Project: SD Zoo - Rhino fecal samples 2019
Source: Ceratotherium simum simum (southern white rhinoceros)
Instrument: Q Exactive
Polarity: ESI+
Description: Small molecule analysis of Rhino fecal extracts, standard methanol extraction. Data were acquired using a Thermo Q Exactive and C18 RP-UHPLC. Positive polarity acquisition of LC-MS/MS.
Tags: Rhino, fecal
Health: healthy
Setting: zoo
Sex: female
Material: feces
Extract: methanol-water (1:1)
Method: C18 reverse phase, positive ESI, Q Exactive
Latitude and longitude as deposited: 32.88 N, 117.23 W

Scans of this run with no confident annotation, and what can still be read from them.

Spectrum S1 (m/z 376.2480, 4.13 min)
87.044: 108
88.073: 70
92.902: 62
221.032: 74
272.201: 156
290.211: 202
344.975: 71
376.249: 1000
Tentative composition C22H34NO4+. (p = 0.70).
Assigned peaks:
- 87.044 C4H7O2+
- 272.201 C18H26NO+
- 290.211 C18H28NO2+ (loss of C4H6O2)
- 376.249 C22H34NO4+ (precursor)

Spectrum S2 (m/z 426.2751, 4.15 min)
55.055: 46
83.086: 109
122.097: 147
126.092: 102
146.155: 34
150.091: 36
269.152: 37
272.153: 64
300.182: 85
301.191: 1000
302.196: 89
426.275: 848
Tentative composition C25H36N3O3+. (p = 0.69).
Assigned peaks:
- 55.055 C4H7+
- 83.086 C6H11+
- 122.097 C8H12N+
- 126.092 C7H12NO+
- 301.191 C18H25N2O2+
- 426.275 C25H36N3O3+ (precursor)

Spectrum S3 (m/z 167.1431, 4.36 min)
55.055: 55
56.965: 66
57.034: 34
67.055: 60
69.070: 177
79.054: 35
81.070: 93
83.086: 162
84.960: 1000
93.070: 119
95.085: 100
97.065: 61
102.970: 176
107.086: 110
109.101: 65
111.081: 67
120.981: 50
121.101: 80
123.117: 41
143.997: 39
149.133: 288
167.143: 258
Ion formula C11H19O+; adduct and structure open.

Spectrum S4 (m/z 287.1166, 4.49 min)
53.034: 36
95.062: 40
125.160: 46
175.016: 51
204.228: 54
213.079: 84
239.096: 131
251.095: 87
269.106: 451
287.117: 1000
Reads as metal adduct ion. (p = 0.66)

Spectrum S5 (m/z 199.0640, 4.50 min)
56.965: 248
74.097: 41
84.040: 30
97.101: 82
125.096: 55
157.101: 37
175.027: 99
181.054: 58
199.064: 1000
Likely calcium adduct ion: CaC8H15O3+. (p = 0.52)

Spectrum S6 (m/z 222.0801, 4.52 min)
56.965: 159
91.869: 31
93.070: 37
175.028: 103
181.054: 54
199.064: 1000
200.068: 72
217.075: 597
Likely calcium adduct ion: CaC10H16NO2+. (p = 0.53)

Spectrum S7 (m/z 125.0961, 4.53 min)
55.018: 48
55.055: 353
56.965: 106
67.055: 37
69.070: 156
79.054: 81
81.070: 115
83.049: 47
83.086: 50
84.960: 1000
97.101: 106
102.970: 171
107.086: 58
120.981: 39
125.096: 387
Likely formula C8H12O ([M+H]+, ion C8H13O+). Much of the strong signal is not assigned to this ion.

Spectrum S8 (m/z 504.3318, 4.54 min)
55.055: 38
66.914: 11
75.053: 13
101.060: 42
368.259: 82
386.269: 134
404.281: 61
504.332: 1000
Likely formula C29H45NO6 ([M+H]+, ion C29H46NO6+). (p = 0.75).
Assigned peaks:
- 55.055 C4H7+
- 101.060 C5H9O2+
- 368.259 C24H34NO2+
- 386.269 C24H36NO3+
- 404.281 C24H38NO4+
- 504.332 C29H46NO6+ (precursor)
